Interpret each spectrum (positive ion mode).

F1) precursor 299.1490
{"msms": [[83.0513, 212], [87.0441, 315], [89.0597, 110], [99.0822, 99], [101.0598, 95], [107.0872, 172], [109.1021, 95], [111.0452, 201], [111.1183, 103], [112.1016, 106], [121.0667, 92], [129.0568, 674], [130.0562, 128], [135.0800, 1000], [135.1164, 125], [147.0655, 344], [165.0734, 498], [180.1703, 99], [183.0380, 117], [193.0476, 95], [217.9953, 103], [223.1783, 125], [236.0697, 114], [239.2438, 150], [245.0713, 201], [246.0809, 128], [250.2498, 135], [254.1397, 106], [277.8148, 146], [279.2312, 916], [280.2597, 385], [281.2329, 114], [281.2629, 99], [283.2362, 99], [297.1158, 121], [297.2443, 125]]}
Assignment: Ion formula probably C15H23O6+. A better scan would help confirm this. Much of the strong signal is not assigned to this ion. Eluted at 6.5 min.

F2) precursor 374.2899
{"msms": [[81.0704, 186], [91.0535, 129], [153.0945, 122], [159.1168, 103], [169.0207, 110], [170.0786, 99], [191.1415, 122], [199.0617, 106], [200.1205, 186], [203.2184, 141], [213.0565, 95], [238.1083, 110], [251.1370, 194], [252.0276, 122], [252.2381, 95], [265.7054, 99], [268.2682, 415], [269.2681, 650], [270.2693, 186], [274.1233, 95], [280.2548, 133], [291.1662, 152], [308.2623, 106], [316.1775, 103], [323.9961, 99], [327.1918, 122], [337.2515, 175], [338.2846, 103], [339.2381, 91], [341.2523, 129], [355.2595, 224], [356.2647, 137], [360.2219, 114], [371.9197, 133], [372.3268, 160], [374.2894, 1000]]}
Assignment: Ion formula probably C20H40NO5+. This spectrum alone may not be enough to confirm it. Eluted at 6.6 min.

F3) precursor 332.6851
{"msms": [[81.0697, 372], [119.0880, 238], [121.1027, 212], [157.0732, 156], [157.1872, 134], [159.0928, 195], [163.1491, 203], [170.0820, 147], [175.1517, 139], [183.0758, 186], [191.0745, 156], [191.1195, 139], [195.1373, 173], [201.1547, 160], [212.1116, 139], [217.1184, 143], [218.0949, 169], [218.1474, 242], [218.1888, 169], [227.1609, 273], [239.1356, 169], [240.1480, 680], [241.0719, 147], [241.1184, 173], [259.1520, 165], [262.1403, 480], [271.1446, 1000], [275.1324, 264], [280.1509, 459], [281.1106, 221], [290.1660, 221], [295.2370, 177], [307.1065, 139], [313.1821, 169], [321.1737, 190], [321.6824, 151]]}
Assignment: Small ions: 81.0697 C6H9+. Eluted at 6.6 min.

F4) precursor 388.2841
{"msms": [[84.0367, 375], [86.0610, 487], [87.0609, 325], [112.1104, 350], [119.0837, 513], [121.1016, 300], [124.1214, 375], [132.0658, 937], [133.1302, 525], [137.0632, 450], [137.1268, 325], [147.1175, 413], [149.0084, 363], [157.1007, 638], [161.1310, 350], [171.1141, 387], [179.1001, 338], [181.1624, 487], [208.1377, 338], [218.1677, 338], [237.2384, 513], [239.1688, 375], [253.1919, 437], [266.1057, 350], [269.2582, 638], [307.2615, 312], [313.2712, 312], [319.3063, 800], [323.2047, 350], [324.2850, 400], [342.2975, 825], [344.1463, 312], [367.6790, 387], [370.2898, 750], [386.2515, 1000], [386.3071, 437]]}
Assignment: Ion formula probably C24H38NO3+. Eluted at 6.6 min.

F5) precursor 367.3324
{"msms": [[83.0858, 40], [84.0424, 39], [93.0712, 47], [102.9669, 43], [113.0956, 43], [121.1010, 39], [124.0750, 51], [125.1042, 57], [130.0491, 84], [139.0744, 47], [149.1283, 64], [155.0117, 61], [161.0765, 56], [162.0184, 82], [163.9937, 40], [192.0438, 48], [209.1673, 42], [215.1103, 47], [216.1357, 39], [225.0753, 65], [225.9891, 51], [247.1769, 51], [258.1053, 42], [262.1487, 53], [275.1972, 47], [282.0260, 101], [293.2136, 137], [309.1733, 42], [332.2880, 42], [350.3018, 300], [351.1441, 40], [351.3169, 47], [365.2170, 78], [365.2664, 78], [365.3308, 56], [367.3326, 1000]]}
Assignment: Ion formula probably C22H43N2O2+. A better scan would help confirm this. Eluted at 6.6 min.

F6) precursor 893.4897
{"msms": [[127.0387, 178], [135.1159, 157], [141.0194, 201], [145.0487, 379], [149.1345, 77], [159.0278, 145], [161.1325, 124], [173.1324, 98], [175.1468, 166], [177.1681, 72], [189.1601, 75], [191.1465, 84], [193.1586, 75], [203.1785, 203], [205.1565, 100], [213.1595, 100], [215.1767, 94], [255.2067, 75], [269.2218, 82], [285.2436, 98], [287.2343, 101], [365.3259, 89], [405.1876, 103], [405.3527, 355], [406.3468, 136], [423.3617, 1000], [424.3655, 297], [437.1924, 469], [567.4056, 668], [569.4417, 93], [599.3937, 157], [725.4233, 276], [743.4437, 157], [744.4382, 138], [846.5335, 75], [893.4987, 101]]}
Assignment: Ion formula probably C47H73O16+. Estimated probability 0.83. Eluted at 6.6 min.
Fragment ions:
127.0387 = C6H7O3+
135.1159 = C10H15+
145.0487 = C6H9O4+
159.0278 = C6H7O5+
161.1325 = C12H17+
173.1324 = C13H17+
175.1468 = C13H19+
193.1586 = C13H21O+
203.1785 = C15H23+
285.2436 = C17H33O3+
405.1876 = C22H29O7+
405.3527 = C30H45+
423.3617 = C30H47O+
567.4056 = C36H55O5+
569.4417 = C33H61O7+
599.3937 = C36H55O7+
725.4233 = C42H61O10+
743.4437 = C35H67O16+
893.4987 = C47H73O16+ precursor
Candidates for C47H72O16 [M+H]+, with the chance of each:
Soyasaponin gamma-A, CC1=C(O)C(=O)CC(OC2CC(C)(C)CC3C4=CCC5C6(C)CCC(OC7OC(C(=O)O)C(O)C(O)C7OC7OCC(O)C(O)C7O)C(C)(CO)C6CCC5(C)C4(C)CCC23C)O1: 31%
other: 69%

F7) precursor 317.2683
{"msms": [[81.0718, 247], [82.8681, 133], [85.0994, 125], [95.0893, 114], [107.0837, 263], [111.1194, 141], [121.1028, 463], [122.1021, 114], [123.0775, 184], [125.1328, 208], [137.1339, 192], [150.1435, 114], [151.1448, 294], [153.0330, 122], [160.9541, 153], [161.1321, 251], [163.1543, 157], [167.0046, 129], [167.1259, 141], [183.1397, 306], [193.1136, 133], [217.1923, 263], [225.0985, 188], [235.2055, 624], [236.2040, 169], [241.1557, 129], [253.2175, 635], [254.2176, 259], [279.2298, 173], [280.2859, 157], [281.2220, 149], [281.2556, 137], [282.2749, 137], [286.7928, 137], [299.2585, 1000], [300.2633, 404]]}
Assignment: The ion is C18H37O4+. Much of the strong signal is not assigned to this ion. Eluted at 6.7 min.

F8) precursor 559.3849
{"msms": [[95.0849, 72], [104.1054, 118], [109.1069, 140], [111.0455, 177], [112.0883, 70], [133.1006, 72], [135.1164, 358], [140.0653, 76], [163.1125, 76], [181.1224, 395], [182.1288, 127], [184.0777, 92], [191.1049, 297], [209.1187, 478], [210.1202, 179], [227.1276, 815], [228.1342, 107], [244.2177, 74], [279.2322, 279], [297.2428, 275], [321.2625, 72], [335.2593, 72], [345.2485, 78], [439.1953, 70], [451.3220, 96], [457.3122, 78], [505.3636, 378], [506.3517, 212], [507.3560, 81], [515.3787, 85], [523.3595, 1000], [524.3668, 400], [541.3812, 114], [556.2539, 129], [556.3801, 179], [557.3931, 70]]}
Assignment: Small ions: 163.1125 C11H15O+, 135.1164 C10H15+, 133.1006 C10H13+, 95.0849 C7H11+. Eluted at 6.7 min.

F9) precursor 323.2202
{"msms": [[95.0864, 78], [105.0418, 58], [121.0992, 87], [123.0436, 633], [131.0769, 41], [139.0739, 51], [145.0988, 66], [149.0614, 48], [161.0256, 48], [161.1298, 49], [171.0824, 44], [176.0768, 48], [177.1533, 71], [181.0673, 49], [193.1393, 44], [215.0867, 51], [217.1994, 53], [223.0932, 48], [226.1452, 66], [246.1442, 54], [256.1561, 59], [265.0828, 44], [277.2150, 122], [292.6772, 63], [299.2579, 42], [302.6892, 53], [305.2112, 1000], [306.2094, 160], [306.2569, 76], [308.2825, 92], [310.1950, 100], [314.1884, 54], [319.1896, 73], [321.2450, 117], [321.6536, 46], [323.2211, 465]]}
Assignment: C19H31O4+; most likely C19H30O4 as [M+H]+. No structure assigned. Estimated probability 0.75. Eluted at 6.7 min.
Fragment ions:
123.0436 = C7H7O2+
277.2150 = C18H29O2+ loss of CH2O2
305.2112 = C19H29O3+ loss of H2O
323.2211 = C19H31O4+ precursor

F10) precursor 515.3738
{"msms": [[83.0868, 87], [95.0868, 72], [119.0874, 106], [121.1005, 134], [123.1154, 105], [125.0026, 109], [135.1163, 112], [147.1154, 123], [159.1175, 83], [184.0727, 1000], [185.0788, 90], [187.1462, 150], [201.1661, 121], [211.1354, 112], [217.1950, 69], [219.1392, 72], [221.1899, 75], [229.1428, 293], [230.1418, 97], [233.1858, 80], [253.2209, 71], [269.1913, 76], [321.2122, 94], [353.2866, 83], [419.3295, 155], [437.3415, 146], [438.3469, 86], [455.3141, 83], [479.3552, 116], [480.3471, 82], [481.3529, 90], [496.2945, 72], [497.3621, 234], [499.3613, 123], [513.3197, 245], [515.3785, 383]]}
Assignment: Losses from the precursor: H2O to 497.3621, 2 H2O to 479.3552. Small ions: 159.1175 C12H15+, 135.1163 C10H15+, 121.1005 C9H13+. Eluted at 6.7 min.

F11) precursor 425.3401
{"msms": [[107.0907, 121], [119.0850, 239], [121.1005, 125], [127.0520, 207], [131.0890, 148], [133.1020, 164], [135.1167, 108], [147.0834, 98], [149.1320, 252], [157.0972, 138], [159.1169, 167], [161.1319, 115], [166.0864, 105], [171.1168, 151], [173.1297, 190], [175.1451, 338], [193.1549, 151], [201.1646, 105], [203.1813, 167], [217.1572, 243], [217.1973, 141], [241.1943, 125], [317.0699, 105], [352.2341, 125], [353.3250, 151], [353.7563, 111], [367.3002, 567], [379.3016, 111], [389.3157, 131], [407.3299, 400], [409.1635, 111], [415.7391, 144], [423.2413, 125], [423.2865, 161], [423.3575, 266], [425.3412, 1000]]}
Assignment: The ion is C29H45O2+. Eluted at 6.8 min.

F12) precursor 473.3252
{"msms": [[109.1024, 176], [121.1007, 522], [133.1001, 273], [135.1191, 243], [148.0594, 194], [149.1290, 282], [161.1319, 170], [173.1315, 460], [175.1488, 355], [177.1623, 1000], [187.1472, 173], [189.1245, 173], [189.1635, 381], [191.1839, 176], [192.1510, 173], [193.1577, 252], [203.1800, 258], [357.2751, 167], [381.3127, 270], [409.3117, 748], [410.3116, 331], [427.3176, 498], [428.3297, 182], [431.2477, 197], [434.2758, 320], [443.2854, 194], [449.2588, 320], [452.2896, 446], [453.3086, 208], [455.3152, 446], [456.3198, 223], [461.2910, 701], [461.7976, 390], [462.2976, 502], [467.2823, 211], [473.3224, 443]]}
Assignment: Ion formula probably C29H45O5+. A better scan would help confirm this. Eluted at 6.8 min.

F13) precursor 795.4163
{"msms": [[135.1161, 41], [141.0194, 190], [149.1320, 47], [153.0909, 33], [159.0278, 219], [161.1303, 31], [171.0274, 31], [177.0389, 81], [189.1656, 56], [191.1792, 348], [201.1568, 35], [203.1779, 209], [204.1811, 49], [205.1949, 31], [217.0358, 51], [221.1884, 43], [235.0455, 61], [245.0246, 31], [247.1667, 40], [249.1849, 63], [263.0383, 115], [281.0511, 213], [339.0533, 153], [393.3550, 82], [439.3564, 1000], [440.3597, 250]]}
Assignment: [M+H]+ of C41H62O15; a weak lead is Betavulgaroside IV, CC1(C)CCC2(C(=O)O)CCC3(C)C(=CCC4C5(C)CCC(OC6OC(C(=O)O)C(O)C(OC(OCC(=O)O)C(O)C(=O)O)C6O)C(C)(C)C5CCC43C)C2C1 or something close to it. Estimated probability 0.67. Eluted at 6.9 min.
Fragment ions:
135.1161 = C10H15+
149.1320 = C11H17+
159.0278 = C6H7O5+
177.0389 = C6H9O6+
191.1792 = C14H23+
203.1779 = C15H23+
221.1884 = C15H25O+
235.0455 = C8H11O8+
249.1849 = C16H25O2+
263.0383 = C9H11O9+
281.0511 = C9H13O10+
339.0533 = C11H15O12+
439.3564 = C30H47O2+
Candidates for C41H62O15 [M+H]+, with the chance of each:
Betavulgaroside IV, CC1(C)CCC2(C(=O)O)CCC3(C)C(=CCC4C5(C)CCC(OC6OC(C(=O)O)C(O)C(OC(OCC(=O)O)C(O)C(=O)O)C6O)C(C)(C)C5CCC43C)C2C1: 67%
other: 33%

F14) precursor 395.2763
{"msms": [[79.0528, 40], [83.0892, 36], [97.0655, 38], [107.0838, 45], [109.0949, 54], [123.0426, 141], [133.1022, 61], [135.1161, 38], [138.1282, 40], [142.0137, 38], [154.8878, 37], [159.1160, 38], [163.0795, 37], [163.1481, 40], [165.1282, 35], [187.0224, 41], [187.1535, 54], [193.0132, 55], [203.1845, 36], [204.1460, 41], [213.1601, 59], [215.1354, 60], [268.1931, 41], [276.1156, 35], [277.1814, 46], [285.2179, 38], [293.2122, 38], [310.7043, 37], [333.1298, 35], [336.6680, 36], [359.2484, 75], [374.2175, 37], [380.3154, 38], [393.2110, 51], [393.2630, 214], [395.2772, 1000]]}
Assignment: Small ions: 165.1282 C11H17O+, 163.1481 C12H19+, 159.1160 C12H15+, 142.0137 C5H4NO4+, 138.1282 C9H16N+, 135.1161 C10H15+, 97.0655 C6H9O+. Eluted at 7.2 min.

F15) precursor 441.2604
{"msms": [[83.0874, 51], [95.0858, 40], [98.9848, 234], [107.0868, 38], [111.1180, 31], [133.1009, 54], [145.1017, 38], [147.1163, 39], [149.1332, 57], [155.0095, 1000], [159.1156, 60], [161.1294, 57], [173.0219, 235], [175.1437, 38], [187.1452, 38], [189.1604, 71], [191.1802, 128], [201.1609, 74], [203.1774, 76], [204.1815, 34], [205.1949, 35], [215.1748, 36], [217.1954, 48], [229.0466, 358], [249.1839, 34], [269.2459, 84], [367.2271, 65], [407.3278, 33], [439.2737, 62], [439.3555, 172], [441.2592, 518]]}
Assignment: Tentatively the lipid LPG O-14:1 (C20H41O8P, [M+H]+). Estimated probability 0.65. Eluted at 7.3 min.
Fragment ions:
95.0858 = C7H11+
98.9848 = H4O4P+
133.1009 = C10H13+
149.1332 = C11H17+
155.0095 = C3H8O5P+
159.1156 = C12H15+
191.1802 = C14H23+
217.1954 = C16H25+
229.0466 = C6H14O7P+
269.2459 = C17H33O2+
441.2592 = C20H42O8P+ precursor

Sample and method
Species: Mus musculus
Acquired on: maXis
This injection: antibiotics: none; strain: C57Bl/6; extract: ethanol-water (9:1); treatment: normal chow diet; method: reverse phase C18, ESI positive, maXis Impact HD; genotype: wild type; material: feces; time: 6 months
Dataset: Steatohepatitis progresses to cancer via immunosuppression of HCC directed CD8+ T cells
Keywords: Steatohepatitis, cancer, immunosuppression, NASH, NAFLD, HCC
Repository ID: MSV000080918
